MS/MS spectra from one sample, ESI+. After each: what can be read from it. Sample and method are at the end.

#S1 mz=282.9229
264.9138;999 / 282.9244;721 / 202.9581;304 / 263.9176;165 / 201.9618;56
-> Reads as inorganic or metal-containing ion. Eluted at 360 s.

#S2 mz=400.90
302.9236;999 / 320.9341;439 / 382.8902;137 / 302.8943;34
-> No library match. No formula scored well. Eluted at 364 s.

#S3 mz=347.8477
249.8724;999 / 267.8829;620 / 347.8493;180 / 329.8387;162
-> Reads as inorganic or metal-containing ion. Eluted at 365 s.

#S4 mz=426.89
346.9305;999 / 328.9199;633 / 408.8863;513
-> Reads as inorganic or metal-containing ion. Eluted at 368 s.

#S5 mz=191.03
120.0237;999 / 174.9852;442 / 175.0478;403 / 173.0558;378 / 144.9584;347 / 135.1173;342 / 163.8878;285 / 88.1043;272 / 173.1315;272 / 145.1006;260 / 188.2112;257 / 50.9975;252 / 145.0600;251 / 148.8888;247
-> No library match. No formula scored well. Eluted at 374 s.

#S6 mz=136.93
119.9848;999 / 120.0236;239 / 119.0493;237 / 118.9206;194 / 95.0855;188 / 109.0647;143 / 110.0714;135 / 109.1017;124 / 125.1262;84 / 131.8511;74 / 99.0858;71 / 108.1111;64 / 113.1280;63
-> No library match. No formula scored well. Eluted at 376 s.

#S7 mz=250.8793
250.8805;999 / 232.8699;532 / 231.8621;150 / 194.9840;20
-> Reads as inorganic or metal-containing ion. Eluted at 381 s.

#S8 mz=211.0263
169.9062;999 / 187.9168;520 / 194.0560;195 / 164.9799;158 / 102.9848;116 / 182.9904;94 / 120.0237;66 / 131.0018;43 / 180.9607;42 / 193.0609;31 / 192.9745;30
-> Reads as inorganic or metal-containing ion. Eluted at 404 s.

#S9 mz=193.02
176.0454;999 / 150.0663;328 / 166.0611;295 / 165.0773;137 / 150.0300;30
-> Reads as calcium adduct ion (CaC5H13O3S+). Eluted at 405 s.

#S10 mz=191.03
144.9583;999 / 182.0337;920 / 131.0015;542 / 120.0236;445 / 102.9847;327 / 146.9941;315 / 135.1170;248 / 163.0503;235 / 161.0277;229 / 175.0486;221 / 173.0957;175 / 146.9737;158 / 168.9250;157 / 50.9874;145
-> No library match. No formula scored well. Eluted at 410 s.

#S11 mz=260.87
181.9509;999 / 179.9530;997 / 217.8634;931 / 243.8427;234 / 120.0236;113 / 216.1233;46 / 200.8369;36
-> Reads as inorganic or metal-containing ion. Eluted at 433 s.

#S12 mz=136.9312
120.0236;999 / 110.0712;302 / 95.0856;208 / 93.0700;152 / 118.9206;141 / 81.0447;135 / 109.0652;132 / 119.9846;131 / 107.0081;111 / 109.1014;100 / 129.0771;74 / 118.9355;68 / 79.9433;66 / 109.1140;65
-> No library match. No formula scored well. Eluted at 448 s.

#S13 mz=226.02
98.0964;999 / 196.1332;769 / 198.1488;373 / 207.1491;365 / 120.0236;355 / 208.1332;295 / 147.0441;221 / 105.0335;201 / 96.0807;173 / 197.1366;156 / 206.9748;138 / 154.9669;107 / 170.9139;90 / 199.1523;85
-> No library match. No formula scored well. Eluted at 449 s.

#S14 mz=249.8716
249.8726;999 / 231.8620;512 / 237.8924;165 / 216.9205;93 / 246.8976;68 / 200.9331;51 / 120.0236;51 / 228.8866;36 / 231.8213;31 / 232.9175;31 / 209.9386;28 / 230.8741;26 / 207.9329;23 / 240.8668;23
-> Reads as inorganic or metal-containing ion. Eluted at 457 s.

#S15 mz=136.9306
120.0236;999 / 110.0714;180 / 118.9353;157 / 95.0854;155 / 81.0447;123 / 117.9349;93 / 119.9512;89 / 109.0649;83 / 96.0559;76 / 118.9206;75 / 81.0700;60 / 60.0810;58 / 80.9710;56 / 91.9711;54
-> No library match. No formula scored well. Eluted at 482 s.

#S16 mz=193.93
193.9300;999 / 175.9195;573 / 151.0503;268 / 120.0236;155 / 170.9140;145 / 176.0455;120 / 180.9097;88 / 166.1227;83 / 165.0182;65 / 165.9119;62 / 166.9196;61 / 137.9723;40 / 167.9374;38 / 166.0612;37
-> Reads as iron adduct ion (FeC3H5NO3Cl+). Eluted at 488 s.

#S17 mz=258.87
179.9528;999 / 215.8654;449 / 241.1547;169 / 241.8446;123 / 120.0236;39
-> Reads as inorganic or metal-containing ion. Eluted at 525 s.

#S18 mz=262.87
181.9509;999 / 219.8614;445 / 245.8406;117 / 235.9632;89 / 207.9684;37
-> Reads as inorganic or metal-containing ion. Eluted at 528 s.

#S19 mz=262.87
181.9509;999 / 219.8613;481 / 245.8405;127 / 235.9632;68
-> Reads as inorganic or metal-containing ion. Eluted at 559 s.

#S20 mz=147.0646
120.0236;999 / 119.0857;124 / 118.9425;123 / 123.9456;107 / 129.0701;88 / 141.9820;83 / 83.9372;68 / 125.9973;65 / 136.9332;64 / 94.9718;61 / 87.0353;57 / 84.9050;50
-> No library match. No formula scored well. Eluted at 581 s.

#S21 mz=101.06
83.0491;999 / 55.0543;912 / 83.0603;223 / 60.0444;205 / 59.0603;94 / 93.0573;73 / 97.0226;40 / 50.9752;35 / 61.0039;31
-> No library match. No formula scored well. Eluted at 586 s.

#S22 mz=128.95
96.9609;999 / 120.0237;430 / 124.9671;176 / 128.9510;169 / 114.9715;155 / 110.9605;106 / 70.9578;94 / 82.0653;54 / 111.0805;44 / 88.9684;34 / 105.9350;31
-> Reads as inorganic or metal-containing ion. Eluted at 610 s.

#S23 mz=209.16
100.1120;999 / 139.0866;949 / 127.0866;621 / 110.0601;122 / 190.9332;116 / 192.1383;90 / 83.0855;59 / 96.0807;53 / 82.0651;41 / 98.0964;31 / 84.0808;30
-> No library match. No formula scored well. Eluted at 632 s.

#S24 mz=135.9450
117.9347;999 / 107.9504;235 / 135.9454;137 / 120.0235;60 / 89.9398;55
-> Reads as inorganic or metal-containing ion. Eluted at 646 s.

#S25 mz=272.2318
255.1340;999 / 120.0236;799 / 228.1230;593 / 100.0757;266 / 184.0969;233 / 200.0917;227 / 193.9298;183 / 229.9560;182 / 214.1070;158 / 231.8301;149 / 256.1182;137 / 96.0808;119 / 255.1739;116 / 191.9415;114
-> Reads as inorganic or metal-containing ion. A better scan would help confirm this. Eluted at 669 s.

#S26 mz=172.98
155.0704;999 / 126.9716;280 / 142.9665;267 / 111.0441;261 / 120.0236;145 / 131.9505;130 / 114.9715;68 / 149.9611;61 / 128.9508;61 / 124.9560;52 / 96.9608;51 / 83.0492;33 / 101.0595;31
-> Reads as inorganic or metal-containing ion. Eluted at 680 s.

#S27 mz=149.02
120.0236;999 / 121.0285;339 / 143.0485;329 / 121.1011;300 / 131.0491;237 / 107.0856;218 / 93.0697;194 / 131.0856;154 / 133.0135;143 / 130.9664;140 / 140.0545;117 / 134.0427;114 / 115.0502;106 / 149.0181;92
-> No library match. No formula scored well. Eluted at 691 s.

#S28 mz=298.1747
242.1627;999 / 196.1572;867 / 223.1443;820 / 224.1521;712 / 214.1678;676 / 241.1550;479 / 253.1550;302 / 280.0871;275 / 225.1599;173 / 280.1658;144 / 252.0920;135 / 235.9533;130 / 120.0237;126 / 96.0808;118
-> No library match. No formula scored well. Eluted at 708 s.

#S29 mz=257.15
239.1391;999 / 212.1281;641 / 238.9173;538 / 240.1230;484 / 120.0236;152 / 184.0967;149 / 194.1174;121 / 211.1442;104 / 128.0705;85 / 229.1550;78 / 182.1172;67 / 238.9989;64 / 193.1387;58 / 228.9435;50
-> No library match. No formula scored well. Eluted at 710 s.

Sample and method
Source given for the study: environmental samples
MS platform: LTQ Orbitrap Velos Pro
Sample metadata: treatment: DBNPA biocide; health: hydraulic fracturing unimpacted; setting: East Elk stream; material: stream water; microcosm type: abiotic; time: day 7
Project: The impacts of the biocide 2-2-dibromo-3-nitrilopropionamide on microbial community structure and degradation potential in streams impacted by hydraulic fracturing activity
Keywords: DBNPA, small molecule, bromine, stream water, fracking, metabolite
